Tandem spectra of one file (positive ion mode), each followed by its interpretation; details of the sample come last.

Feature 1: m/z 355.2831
55.0544 [17] [C4H7+]  57.0701 [17] [C4H9+]  67.0542 [56] [C5H7+]  69.0698 [35] [C5H9+]  81.0697 [99] [C6H9+]  83.0853 [40] [C6H11+]  93.0696 [22] [C7H9+]  95.0853 [100] [C7H11+]  97.1009 [33] [C7H13+]  107.0853 [26] [C8H11+]  109.1009 [68] [C8H13+]  119.0852 [18] [C9H11+]  121.1009 [44] [C9H13+]  123.1165 [42] [C9H15+]  133.1009 [31] [C10H13+]  135.1164 [29] [C10H15+]  137.1322 [20] [C10H17+]  147.1165 [20] [C11H15+]  149.1320 [26] [C11H17+]  151.1477 [15] [C11H19+]  161.1320 [32] [C12H17+]  163.1477 [26] [C12H19+]  165.1633 [15] [C12H21+]  175.1476 [23] [C13H19+]  245.2256 [86] [C18H29+]  263.2361 [98] [C18H31O+ (loss of C3H8O3)]  337.2724 [68] [C21H37O3+ (loss of H2O)]  355.2818 [14] [precursor]
Annotation?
Ion C21H39O4+, likely [M+H]+ of C21H38O4; structure open. Retention time: 6.1 min.

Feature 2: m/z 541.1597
394.1299 [3]  462.1199 [3]  477.1433 [4]  490.1141 [3]  499.0645 [4]  505.1379 [100] [C30H21N2O6+ (loss of 2 H2O)]  506.1404 [17]  523.0672 [3]  523.1480 [45] [C30H23N2O7+ (loss of H2O)]  524.1506 [8]  541.1589 [33] [precursor]
What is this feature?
Ion formula probably C30H25N2O8+. Retention time: 6.1 min.

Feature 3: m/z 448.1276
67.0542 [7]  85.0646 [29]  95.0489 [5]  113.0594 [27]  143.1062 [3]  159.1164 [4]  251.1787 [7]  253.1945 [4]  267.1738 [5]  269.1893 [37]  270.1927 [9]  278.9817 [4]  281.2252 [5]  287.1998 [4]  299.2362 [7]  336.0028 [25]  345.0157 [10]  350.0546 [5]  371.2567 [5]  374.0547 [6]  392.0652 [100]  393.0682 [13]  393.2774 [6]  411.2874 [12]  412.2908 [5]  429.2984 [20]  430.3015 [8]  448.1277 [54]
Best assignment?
Tentative formulas, best first: C18H28NO8P2+, score 0.40. Neutral losses: C4H8 to 392.0652. By mass alone: 113.0594 C6H9O2+, 95.0489 C6H7O+, 85.0646 C5H9O+, 67.0542 C5H7+. Retention time: 6.1 min.

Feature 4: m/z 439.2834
67.0542 [28] [C5H7+]  69.0698 [37] [C5H9+]  71.0490 [27] [C4H7O+]  71.0854 [20] [C5H11+]  81.0697 [55] [C6H9+]  83.0852 [30] [C6H11+]  93.0696 [18] [C7H9+]  95.0853 [59] [C7H11+]  99.0802 [44] [C6H11O+]  107.0852 [39] [C8H11+]  109.1009 [30] [C8H13+]  111.0801 [16] [C7H11O+]  119.0852 [19] [C9H11+]  121.1009 [31] [C9H13+]  123.1164 [36] [C9H15+]  133.1010 [17] [C10H13+]  135.1165 [23] [C10H15+]  137.1322 [17] [C10H17+]  139.1114 [26] [C9H15O+]  149.1320 [18] [C11H17+]  161.1069 [96]  161.1311 [17] [C12H17+]  189.0907 [34] [C12H13O2+]  229.1217 [16] [C15H17O2+]  281.1526 [20] [C19H21O2+]  403.2614 [24] [C28H35O2+ (loss of 2 H2O)]  421.2725 [81] [C28H37O3+ (loss of H2O)]  439.2822 [100] [precursor]
Identity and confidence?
Ion formula C28H39O4+; adduct and structure open. Retention time: 6.1 min.

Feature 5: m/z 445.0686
247.0599 [3] [C13H11O5+]  273.0204 [3] [C14H9O4S+]  282.0753 [6] [C16H12NO4+]  285.0202 [5] [C15H9O4S+]  296.0364 [4] [C16H10NO3S+]  298.0510 [13]  313.2148 [6]  314.0470 [6] [C16H12NO4S+]  324.0312 [3] [C17H10NO4S+]  326.0456 [8] [C14H14O7S+•]  337.0807 [3] [C18H13N2O5+]  342.0418 [17] [C17H12NO5S+]  352.0254 [3] [C18H10NO5S+ (loss of C2H7NO3)]  353.0597 [4]  355.0737 [3] [C18H15N2O4S+ (loss of C2H2O4)]  366.0830 [3]  370.0365 [27] [C18H12NO6S+ (loss of C2H5NO2)]  371.0398 [3]  381.0524 [21] [C19H13N2O5S+ (loss of CH2O2 + H2O)]  382.0558 [3]  390.0698 [6]  391.2610 [4]  399.0629 [7] [C19H15N2O6S+ (loss of CH2O2)]  409.2718 [25]  427.0578 [62] [C20H15N2O7S+ (loss of H2O)]  427.2815 [7]  428.0620 [12]  445.0682 [100] [precursor]
Which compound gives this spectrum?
Ion formula probably C20H17N2O8S+. Retention time: 6.1 min.

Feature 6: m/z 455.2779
69.0698 [34] [C5H9+]  71.0854 [30] [C5H11+]  81.0697 [37] [C6H9+]  83.0853 [24] [C6H11+]  85.0646 [53] [C5H9O+]  93.0697 [24] [C7H9+]  95.0853 [37] [C7H11+]  97.0647 [22] [C6H9O+]  99.0802 [27] [C6H11O+]  107.0853 [51] [C8H11+]  109.0645 [22] [C7H9O+]  109.1010 [26] [C8H13+]  113.0595 [22] [C6H9O2+]  119.0852 [20] [C9H11+]  121.1009 [30] [C9H13+]  123.1165 [34] [C9H15+]  135.1164 [22] [C10H15+]  156.1017 [26]  157.1008 [21] [C12H13+]  173.0957 [24] [C12H13O+]  195.1162 [28] [C15H15+]  241.1220 [22] [C16H17O2+]  282.2784 [100]  283.2819 [30]  291.1700 [22]  419.2551 [23]  437.2631 [39]  455.2768 [67] [precursor]
What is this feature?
Ion formula C28H39O5+; adduct and structure open. A better scan would help confirm this. Retention time: 6.2 min.

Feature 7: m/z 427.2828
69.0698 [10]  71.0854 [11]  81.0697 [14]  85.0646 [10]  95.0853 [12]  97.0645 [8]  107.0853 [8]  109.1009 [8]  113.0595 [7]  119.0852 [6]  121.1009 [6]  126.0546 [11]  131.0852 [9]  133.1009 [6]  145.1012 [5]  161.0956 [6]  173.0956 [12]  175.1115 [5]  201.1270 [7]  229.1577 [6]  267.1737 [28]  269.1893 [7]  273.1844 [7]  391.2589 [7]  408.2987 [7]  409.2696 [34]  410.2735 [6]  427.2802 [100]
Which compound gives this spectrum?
By mass alone: 145.1012 C11H13+, 133.1009 C10H13+, 131.0852 C10H11+, 126.0546 C6H8NO2+, 121.1009 C9H13+, 119.0852 C9H11+, 113.0595 C6H9O2+, 109.1009 C8H13+, 107.0853 C8H11+, 97.0645 C6H9O+, 95.0853 C7H11+, 85.0646 C5H9O+, 81.0697 C6H9+, 71.0854 C5H11+, 69.0698 C5H9+. Retention time: 6.2 min.

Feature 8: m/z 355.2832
55.0544 [19] [C4H7+]  67.0542 [54] [C5H7+]  69.0698 [46] [C5H9+]  81.0697 [92] [C6H9+]  83.0853 [46] [C6H11+]  93.0697 [27] [C7H9+]  95.0853 [96] [C7H11+]  97.1010 [34] [C7H13+]  107.0853 [27] [C8H11+]  109.1009 [60] [C8H13+]  119.0852 [19] [C9H11+]  121.1008 [42] [C9H13+]  123.1164 [40] [C9H15+]  133.1008 [28] [C10H13+]  135.1165 [28] [C10H15+]  147.1165 [18] [C11H15+]  149.1323 [23] [C11H17+]  161.1320 [23] [C12H17+]  163.1476 [22] [C12H19+]  175.1477 [20] [C13H19+]  245.2257 [62] [C18H29+]  253.9977 [51]  263.2363 [77] [C18H31O+ (loss of C3H8O3)]  272.0085 [30]  328.0707 [49]  337.2726 [47] [C21H37O3+ (loss of H2O)]  338.1375 [100]  355.2830 [23] [precursor]
What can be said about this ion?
Ion formula C21H39O4+; adduct and structure open. Retention time: 6.2 min.

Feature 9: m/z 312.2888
55.0544 [8] [C4H7+]  56.0497 [8] [C3H6N+]  57.0700 [15] [C4H9+]  67.0542 [13] [C5H7+]  68.0494 [6] [C4H6N+]  69.0698 [23] [C5H9+]  71.0854 [12] [C5H11+]  79.0540 [8] [C6H7+]  81.0697 [24] [C6H9+]  83.0853 [16] [C6H11+]  86.0598 [69] [C4H8NO+]  91.0540 [7] [C7H7+]  93.0697 [9] [C7H9+]  95.0853 [28] [C7H11+]  97.1010 [11] [C7H13+]  105.0696 [9] [C8H9+]  107.0852 [9] [C8H11+]  109.1009 [16] [C8H13+]  119.0852 [8] [C9H11+]  121.1008 [7] [C9H13+]  123.1165 [6] [C9H15+]  133.1008 [10] [C10H13+]  147.1165 [8] [C11H15+]  264.2679 [11] [C18H34N+ (loss of CH4O2)]  276.2675 [9] [C19H34N+ (loss of 2 H2O)]  294.2149 [19]  294.2782 [100] [C19H36NO+ (loss of H2O)]  295.2814 [13]
Which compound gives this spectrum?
Tentatively the lipid SPB 19:2;O2 (C19H37NO2, [M+H]+). Retention time: 6.2 min.

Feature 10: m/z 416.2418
81.0697 [29] [C6H9+]  84.0442 [33] [C4H6NO+]  102.0547 [60] [C4H8NO2+]  105.0696 [30] [C8H9+]  119.0852 [32] [C9H11+]  120.0652 [40] [C4H10NO3+]  126.0546 [48] [C6H8NO2+]  138.0546 [38] [C7H8NO2+]  144.0651 [32] [C6H10NO3+]  152.0339 [46] [C7H6NO3+]  152.0701 [72] [C8H10NO2+]  159.1164 [49] [C12H15+]  161.1321 [35] [C12H17+]  170.0443 [41] [C7H8NO4+]  173.1320 [81] [C13H17+]  182.0806 [32] [C9H12NO3+]  188.0548 [100] [C7H10NO5+]  201.1633 [29] [C15H21+]  210.1119 [35] [C11H16NO3+]  213.1633 [29] [C16H21+]  227.1789 [57] [C17H23+]  229.1944 [41] [C17H25+]  271.2050 [36] [C19H27O+]  297.1843 [37] [C20H25O2+]  326.2102 [28] [C21H28NO2+ (loss of C3H6O3)]  370.2364 [87] [C23H32NO3+ (loss of CH2O2)]  398.2296 [97]  416.2408 [86] [precursor]
Identity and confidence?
Ion C24H34NO5+, likely [M+H]+ of C24H33NO5; structure open. Retention time: 6.3 min.

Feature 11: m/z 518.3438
220.0937 [100] [C10H15NNaO3+]  221.0971 [5]  321.2388 [60] [C18H34NaO3+]  322.2422 [5]  518.3436 [37] [precursor]
Identity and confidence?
Ion formula probably C28H49NNaO6+. Retention time: 6.3 min.

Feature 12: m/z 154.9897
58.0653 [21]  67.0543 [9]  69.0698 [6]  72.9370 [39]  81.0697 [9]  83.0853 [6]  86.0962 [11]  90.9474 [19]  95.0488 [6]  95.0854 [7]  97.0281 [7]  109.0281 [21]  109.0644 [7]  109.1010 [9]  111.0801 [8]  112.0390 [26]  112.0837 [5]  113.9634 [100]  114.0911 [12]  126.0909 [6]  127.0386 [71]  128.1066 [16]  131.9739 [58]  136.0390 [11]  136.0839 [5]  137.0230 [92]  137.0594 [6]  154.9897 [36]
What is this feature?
Reads as iron adduct ion (FeC4H7N2O+). Retention time: 6.3 min.

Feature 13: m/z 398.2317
81.0697 [15] [C6H9+]  84.0442 [29] [C4H6NO+]  95.0853 [12] [C7H11+]  102.0547 [36] [C4H8NO2+]  105.0696 [15] [C8H9+]  107.0852 [11] [C8H11+]  119.0852 [13] [C9H11+]  126.0182 [13] [C5H4NO3+]  145.1008 [15] [C11H13+]  147.1164 [17] [C11H15+]  152.0338 [44] [C7H6NO3+]  159.1164 [23] [C12H15+]  161.1321 [13] [C12H17+]  170.0443 [47] [C7H8NO4+]  173.1320 [43] [C13H17+]  188.0549 [100]  199.1478 [15] [C15H19+]  201.1631 [19] [C15H21+]  210.1119 [20] [C11H16NO3+]  227.1787 [19] [C17H23+]  229.1944 [49] [C17H25+]  253.1946 [18] [C19H25+]  259.1661 [32]  304.1529 [12] [C17H22NO4+ (loss of C7H10)]  354.2051 [13] [C22H28NO3+ (loss of C2H4O)]  370.2362 [28] [C23H32NO3+ (loss of CO)]  380.2206 [17] [C24H30NO3+ (loss of H2O)]  398.2307 [39] [precursor]
What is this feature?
Ion C24H32NO4+, likely [M+H]+ of C24H31NO4; structure open. Likely class: Pyrrolines. Retention time: 6.3 min.
Possible structures for C24H31NO4 [M+H]+ (probability): Altercrasin E, CC=CC1C=C2C=CC3CC(C)CCC3C2(C)C(=O)C12C(=O)NC(C(C)O)C2=O, p=0.15; CC=CC=CC1C=CC2CC(C)C=CC2C1(C)C(O)=C1C(=O)NC(C(C)O)C1=O (in silico), p=0.10; something else, p=0.75

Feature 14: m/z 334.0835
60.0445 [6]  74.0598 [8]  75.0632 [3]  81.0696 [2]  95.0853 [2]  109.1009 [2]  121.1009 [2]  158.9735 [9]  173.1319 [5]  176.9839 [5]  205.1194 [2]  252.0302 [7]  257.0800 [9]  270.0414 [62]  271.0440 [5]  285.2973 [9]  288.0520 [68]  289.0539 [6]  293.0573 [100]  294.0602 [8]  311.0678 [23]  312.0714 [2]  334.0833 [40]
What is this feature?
By mass alone: 74.0598 C3H8NO+, 60.0445 C2H6NO+. Retention time: 6.3 min.

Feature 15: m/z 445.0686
247.0603 [2] [C13H11O5+]  259.0417 [2] [C14H11O3S+]  273.0198 [3]  282.0750 [6] [C16H12NO4+]  285.0202 [5] [C15H9O4S+]  296.0363 [4] [C16H10NO3S+]  298.0511 [12]  314.0471 [6] [C16H12NO4S+]  324.0314 [3] [C17H10NO4S+]  326.0459 [7]  337.0830 [2]  342.0418 [17] [C17H12NO5S+]  353.0593 [4] [C18H13N2O4S+ (loss of C2H4O4)]  355.0741 [3] [C18H15N2O4S+ (loss of C2H2O4)]  366.0831 [3]  370.0365 [27] [C18H12NO6S+ (loss of C2H5NO2)]  371.0317 [3] [C17H11N2O6S+ (loss of C3H6O2)]  381.0525 [21] [C19H13N2O5S+ (loss of CH2O2 + H2O)]  382.0555 [3]  388.0473 [3] [C18H14NO7S+ (loss of C2H3NO)]  390.0698 [4]  399.0628 [7] [C19H15N2O6S+ (loss of CH2O2)]  409.2718 [3]  411.0809 [2]  427.0579 [54] [C20H15N2O7S+ (loss of H2O)]  427.2805 [4]  428.0615 [10]  445.0684 [100] [precursor]
What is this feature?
Ion formula probably C20H17N2O8S+. Retention time: 6.3 min.

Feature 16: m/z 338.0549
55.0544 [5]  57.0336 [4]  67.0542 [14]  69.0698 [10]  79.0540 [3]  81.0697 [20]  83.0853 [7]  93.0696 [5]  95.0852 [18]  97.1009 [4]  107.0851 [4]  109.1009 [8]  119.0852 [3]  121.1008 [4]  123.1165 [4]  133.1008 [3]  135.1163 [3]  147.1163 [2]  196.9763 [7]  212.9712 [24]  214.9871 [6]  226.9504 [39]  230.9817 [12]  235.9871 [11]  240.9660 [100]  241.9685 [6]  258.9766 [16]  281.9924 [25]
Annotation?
Likely inorganic or metal-containing ion. A better scan would help confirm this. Retention time: 6.3 min.

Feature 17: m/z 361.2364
60.0445 [100]  67.0542 [13] [C5H7+]  69.0698 [13] [C5H9+]  81.0696 [21] [C6H9+]  93.0696 [13] [C7H9+]  95.0488 [11] [C6H7O+]  95.0853 [25] [C7H11+]  107.0852 [15] [C8H11+]  109.1009 [54] [C8H13+]  111.0437 [13] [C6H7O2+]  119.0852 [13] [C9H11+]  121.1008 [20] [C9H13+]  123.0436 [18] [C7H7O2+]  133.1008 [12] [C10H13+]  135.1164 [16] [C10H15+]  145.1006 [12] [C11H13+]  147.1164 [11] [C11H15+]  173.0955 [10] [C12H13O+]  187.1476 [12] [C14H19+]  189.1633 [28] [C14H21+]  201.1633 [10] [C15H21+]  264.2678 [17]  282.2784 [37]  283.2047 [12] [C20H27O+ (loss of C2H6O3)]  300.2887 [36]  311.1995 [20] [C21H27O2+ (loss of CH6O2)]  343.2941 [13]  361.2363 [12] [precursor]
Annotation?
Ion C22H33O4+, likely [M+H]+ of C22H32O4; structure open. Retention time: 6.4 min.
Possible structures for C22H32O4 [M+H]+ (probability): Guignardone Y, COC1CC(O)C2=C(CC3C(C(C)=CCC=C(C)C)CCC3(C)O2)C1=O, p=0.17; something else, p=0.83

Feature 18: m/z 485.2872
57.0337 [6] [C3H5O+]  57.0700 [18] [C4H9+]  67.0542 [4] [C5H7+]  69.0697 [8] [C5H9+]  71.0854 [18] [C5H11+]  81.0697 [12] [C6H9+]  83.0853 [9] [C6H11+]  85.1009 [11] [C6H13+]  95.0853 [16] [C7H11+]  97.0645 [4] [C6H9O+]  97.1010 [6] [C7H13+]  107.0855 [4] [C8H11+]  109.1009 [8] [C8H13+]  123.1163 [6] [C9H15+]  170.1534 [26]  198.1120 [6]  217.1583 [8] [C15H21O+]  300.0688 [5]  311.1996 [21]  313.2726 [100] [C19H37O3+]  314.2757 [10]  329.2107 [7]  339.1938 [7]  357.2040 [4]  389.2451 [6] [C20H38O5P+ (loss of C2H8O4)]  407.2556 [21] [C20H40O6P+ (loss of C2H6O3)]  425.2665 [11] [C20H42O7P+ (loss of C2H4O2)]  485.2837 [15] [precursor]
Annotation?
Tentatively the lipid LPG 16:0 (C22H45O9P, [M+H]+). Retention time: 6.4 min.

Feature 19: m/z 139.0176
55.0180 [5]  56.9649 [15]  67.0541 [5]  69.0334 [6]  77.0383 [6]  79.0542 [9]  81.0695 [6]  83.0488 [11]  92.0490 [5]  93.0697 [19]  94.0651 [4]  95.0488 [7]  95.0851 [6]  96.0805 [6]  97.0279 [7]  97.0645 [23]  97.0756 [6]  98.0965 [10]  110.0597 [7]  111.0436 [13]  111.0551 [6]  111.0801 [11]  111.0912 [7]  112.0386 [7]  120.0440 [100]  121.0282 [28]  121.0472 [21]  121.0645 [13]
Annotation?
Reads as calcium adduct ion (CaC4H7N2O+). A better scan would help confirm this. Retention time: 6.4 min.

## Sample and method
Organism or sample type: Alternaria
Instrument: Q Exactive
Preparation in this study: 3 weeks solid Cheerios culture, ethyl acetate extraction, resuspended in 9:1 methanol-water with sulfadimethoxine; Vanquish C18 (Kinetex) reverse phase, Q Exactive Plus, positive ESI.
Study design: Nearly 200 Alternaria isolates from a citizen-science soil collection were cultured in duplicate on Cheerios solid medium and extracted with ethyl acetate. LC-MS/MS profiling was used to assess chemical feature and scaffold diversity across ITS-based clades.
Time: 3 weeks
Method: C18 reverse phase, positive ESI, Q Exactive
Extract: ethyl acetate
Material: fungal culture extract
Dataset: Chemical and Genetic Fungal Diversity
Tags: LCMS, ALTERNARIA
Accession: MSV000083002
